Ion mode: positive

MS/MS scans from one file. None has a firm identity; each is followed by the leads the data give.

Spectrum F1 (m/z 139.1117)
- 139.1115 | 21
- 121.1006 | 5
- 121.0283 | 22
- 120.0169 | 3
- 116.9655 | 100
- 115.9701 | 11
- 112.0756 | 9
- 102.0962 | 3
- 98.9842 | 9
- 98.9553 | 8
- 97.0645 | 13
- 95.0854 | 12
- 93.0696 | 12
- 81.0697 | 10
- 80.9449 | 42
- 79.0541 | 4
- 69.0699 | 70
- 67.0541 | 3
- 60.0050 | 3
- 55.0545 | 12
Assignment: Ion formula C9H15O+; adduct and structure open. Much of the strong signal is not assigned to this ion.

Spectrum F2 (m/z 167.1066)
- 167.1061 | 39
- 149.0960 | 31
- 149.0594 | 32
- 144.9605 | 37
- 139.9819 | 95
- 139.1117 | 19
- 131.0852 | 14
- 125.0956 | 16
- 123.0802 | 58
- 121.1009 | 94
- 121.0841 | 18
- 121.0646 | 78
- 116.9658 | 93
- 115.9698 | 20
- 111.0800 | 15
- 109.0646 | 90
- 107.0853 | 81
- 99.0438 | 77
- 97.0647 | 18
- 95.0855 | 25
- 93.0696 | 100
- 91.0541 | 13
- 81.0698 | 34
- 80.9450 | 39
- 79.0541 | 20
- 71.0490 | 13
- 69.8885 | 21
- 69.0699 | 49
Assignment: C10H15O2+; most likely C10H14O2 as [M+H]+. No structure assigned.
Peak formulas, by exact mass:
  167.1061 C10H15O2+ (precursor)
  149.0960 C10H13O+ loss of H2O
  139.1117 C9H15O+ loss of CO
  131.0852 C10H11+ loss of 2 H2O
  125.0956 C8H13O+ loss of C2H2O
  123.0802 C8H11O+ loss of C2H4O
  121.1009 C9H13+ loss of CH2O2
  121.0646 C8H9O+ loss of C2H6O
  111.0800 C7H11O+ loss of C3H4O
  109.0646 C7H9O+ loss of C3H6O
  107.0853 C8H11+ loss of C2H4O2
  99.0438 C5H7O2+ loss of C5H8
  97.0647 C6H9O+ loss of C4H6O
  95.0855 C7H11+ loss of C3H4O2
  93.0696 C7H9+ loss of C3H6O2
  91.0541 C7H7+ loss of C3H8O2
  81.0698 C6H9+ loss of C4H6O2
  79.0541 C6H7+ loss of C4H8O2
  71.0490 C4H7O+ loss of C6H8O
  69.0699 C5H9+ loss of C5H6O2
Candidates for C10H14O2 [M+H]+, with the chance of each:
  C=C(C)C1CC(=O)C2(C)OC2C1 0.11
  Nepetalactone, CC1=COC(=O)C2C(C)CCC12 0.03
  other 0.86

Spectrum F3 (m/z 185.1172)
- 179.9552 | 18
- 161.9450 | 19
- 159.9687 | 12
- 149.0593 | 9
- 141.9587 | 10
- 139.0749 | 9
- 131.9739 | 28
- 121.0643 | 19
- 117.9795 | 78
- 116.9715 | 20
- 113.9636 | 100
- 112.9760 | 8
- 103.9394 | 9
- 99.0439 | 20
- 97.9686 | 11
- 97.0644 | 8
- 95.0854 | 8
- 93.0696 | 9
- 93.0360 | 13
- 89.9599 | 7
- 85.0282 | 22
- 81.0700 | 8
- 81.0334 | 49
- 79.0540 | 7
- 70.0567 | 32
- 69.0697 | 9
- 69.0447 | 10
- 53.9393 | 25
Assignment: Ion formula probably C10H17O3+. Much of the strong signal is not assigned to this ion.

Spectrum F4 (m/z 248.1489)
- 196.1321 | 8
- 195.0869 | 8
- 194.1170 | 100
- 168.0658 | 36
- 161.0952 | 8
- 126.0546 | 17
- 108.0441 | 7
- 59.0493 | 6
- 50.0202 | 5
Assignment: Mass differences fit 3 H2O to 194.1170. Small ions: 59.0493 C3H7O+.

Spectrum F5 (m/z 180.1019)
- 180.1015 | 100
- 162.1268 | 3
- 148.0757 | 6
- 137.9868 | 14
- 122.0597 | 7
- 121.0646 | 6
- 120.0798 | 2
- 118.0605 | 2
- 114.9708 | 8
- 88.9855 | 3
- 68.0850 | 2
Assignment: C10H14NO2+; most likely C10H13NO2 as [M+H]+. No structure assigned.

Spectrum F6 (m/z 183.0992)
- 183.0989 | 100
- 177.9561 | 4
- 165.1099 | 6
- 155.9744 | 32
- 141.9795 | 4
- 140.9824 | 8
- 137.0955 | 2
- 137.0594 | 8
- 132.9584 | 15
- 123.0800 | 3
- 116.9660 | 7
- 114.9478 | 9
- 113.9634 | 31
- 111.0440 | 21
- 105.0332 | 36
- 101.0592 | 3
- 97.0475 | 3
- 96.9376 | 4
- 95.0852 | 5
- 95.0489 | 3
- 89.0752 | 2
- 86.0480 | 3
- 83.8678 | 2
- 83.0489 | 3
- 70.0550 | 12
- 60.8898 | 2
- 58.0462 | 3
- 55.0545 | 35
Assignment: Small ions: 111.0440 C6H7O2+, 55.0545 C4H7+.

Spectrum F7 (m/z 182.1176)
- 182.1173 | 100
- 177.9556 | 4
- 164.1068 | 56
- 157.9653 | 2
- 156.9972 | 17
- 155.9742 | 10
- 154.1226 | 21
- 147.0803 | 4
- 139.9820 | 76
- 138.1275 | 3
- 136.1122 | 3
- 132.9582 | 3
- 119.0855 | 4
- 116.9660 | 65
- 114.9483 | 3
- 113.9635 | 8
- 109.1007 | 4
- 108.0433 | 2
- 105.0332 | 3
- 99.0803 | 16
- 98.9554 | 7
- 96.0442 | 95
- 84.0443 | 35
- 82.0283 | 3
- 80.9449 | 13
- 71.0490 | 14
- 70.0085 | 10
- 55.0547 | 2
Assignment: Ion formula probably C10H16NO2+.
Peak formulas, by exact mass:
  182.1173 C10H16NO2+ (precursor)
  164.1068 C10H14NO+ loss of H2O
  154.1226 C9H16NO+ loss of CO
  147.0803 C10H11O+ loss of H2O + NH3
  119.0855 C9H11+ loss of CH5NO2
  99.0803 C6H11O+ loss of C4H5NO
  96.0442 C5H6NO+ loss of C5H10O
  84.0443 C4H6NO+ loss of C6H10O
  71.0490 C4H7O+

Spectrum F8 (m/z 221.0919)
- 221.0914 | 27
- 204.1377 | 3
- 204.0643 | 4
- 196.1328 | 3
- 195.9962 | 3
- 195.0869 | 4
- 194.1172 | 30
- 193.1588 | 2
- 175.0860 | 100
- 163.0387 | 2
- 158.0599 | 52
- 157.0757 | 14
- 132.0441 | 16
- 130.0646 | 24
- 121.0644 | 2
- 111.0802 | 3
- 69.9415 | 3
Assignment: [M+H]+ of C11H12N2O3; best candidate, uncertain: Oxindolylalanine, NC(CC1C(=O)Nc2ccccc21)C(=O)O.
Peak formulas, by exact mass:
  221.0914 C11H13N2O3+ (precursor)
  175.0860 C10H11N2O+ loss of CH2O2
  158.0599 C10H8NO+ loss of CH5NO2
  157.0757 C10H9N2+ loss of CH2O2 + H2O
  132.0441 C8H6NO+ loss of C3H7NO2
  130.0646 C9H8N+ loss of C2H5NO3
Candidates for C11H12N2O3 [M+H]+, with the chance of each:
  Oxindolylalanine, NC(CC1C(=O)Nc2ccccc21)C(=O)O 0.62
  O=C(O)C1CC2c3ccccc3NOC2N1 0.04
  2-(3-amino-2-oxo-3,4-dihydro-1H-quinolin-4-yl)acetic acid, NC1C(=O)Nc2ccccc2C1CC(=O)O 0.04
  O=C(O)C1CC2(O)c3ccccc3NC2N1 0.03
  other 0.27

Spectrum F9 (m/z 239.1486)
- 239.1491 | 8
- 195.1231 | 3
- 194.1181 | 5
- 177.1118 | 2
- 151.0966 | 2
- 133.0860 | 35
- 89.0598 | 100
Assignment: Likely pentaethylene glycol, OCCOCCOCCOCCOCCO (C10H22O6, [M+H]+). Likely class: Organooxygen compounds.
Peak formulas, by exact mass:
  239.1491 C10H23O6+ (precursor)
  133.0860 C6H13O3+ (*CCOCCOCCO)
  89.0598 C4H9O2+ (*CCOCCO)
Candidates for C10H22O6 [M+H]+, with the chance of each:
  pentaethylene glycol, OCCOCCOCCOCCOCCO 0.90
  other 0.10

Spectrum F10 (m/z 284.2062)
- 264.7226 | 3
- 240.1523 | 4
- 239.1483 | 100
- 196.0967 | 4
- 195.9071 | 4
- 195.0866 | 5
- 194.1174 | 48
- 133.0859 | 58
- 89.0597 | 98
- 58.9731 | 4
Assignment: [M+NH4]+ of C12H26O6; best candidate, uncertain: 3,6,9,12,15-Pentaoxaheptadecan-1-ol, CCOCCOCCOCCOCCOCCO. Likely class: Organooxygen compounds.
Peak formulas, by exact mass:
  239.1483 C10H23O6+ loss of C2H7N
  133.0859 C6H13O3+
  89.0597 C4H9O2+
Candidates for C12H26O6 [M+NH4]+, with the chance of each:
  3,6,9,12,15-Pentaoxaheptadecan-1-ol, CCOCCOCCOCCOCCOCCO 0.52
  other 0.48

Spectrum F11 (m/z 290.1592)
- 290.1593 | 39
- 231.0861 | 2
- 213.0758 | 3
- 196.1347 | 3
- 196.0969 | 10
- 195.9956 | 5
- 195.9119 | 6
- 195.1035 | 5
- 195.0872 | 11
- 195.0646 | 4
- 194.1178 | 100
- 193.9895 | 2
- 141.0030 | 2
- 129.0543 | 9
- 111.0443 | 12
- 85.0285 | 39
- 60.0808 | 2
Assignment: A weak lead: CAR 6:1;O2, C13H23NO6, [M+H]+.
Peak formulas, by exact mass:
  290.1593 C13H24NO6+ (precursor)
  196.0969 C10H14NO3+ loss of C3H10O3
  195.0872 C7H15O6+ loss of C6H9N
  195.0646 C10H11O4+ loss of C3H13NO2
  194.1178 C11H16NO2+ loss of C2H8O4
  129.0543 C6H9O3+
  111.0443 C6H7O2+
  85.0285 C4H5O2+

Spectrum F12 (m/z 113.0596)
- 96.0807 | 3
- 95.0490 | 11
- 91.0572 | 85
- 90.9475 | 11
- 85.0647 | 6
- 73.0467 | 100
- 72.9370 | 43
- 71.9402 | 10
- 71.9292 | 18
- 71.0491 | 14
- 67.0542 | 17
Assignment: C6H9O2+; most likely C6H8O2 as [M+H]+. No structure assigned. Much of the strong signal is not assigned to this ion.

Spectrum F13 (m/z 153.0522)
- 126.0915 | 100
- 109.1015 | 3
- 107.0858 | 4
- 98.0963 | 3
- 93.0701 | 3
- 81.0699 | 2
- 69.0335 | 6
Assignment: Small ions: 69.0335 C4H5O+.

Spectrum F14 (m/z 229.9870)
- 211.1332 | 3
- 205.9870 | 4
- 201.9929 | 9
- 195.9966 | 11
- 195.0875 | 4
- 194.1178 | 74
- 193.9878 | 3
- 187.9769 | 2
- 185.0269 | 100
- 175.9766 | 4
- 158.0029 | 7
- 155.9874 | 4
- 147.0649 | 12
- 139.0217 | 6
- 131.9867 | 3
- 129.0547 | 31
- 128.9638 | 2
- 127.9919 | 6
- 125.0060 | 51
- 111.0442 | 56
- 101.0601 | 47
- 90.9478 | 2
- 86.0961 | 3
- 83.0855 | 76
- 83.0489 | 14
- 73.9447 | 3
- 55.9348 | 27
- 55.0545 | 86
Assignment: No annotation.

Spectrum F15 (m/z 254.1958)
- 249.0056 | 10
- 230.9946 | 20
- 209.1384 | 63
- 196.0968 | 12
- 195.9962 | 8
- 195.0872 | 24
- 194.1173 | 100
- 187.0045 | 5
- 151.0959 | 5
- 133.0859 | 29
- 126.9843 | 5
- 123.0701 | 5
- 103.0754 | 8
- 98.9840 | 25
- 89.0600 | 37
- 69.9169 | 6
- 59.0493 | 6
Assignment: Mass differences fit C2H7N to 209.1384.
